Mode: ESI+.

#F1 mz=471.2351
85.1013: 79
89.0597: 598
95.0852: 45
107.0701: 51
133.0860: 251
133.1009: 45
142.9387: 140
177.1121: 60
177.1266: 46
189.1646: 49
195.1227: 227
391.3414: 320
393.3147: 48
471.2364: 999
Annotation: By mass alone: 133.1009 C10H13+, 133.0860 C6H13O3+, 107.0701 C4H11O3+, 95.0852 C7H11+, 89.0597 C4H9O2+, 85.1013 C6H13+. Possible markers: 133.0860 (polyethylene glycol unit), 89.0597 (polyethylene glycol unit). No formula scored well. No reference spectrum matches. Eluted at 6.7 min.

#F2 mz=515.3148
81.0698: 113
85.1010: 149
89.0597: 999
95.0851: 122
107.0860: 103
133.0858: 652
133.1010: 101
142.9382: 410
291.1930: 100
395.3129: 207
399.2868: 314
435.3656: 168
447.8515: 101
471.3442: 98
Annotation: By mass alone: 133.1010 C10H13+, 133.0858 C6H13O3+, 107.0860 C8H11+, 95.0851 C7H11+, 89.0597 C4H9O2+, 85.1010 C6H13+, 81.0698 C6H9+. Possible markers: 133.0858 (polyethylene glycol unit), 89.0597 (polyethylene glycol unit). No formula scored well. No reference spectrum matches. Eluted at 6.9 min.

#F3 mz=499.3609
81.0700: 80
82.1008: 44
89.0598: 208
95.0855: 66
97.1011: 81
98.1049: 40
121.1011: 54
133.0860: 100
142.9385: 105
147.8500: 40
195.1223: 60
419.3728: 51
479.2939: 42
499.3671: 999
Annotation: By mass alone: 133.0860 C6H13O3+, 121.1011 C9H13+, 97.1011 C7H13+, 95.0855 C7H11+, 89.0598 C4H9O2+, 81.0700 C6H9+. Possible markers: 133.0860 (polyethylene glycol unit), 89.0598 (polyethylene glycol unit). No formula scored well. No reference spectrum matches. Eluted at 7.9 min.

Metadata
Study organism: Homo sapiens
Instrument: Q Exactive
Preparation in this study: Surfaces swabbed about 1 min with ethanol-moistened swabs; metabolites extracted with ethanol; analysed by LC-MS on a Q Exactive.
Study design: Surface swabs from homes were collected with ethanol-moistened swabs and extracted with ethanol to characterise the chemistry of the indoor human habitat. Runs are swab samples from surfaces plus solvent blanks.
Extract: ethanol
Setting: house
Material: surface swab
Study: Homechem LCMS data
Keywords: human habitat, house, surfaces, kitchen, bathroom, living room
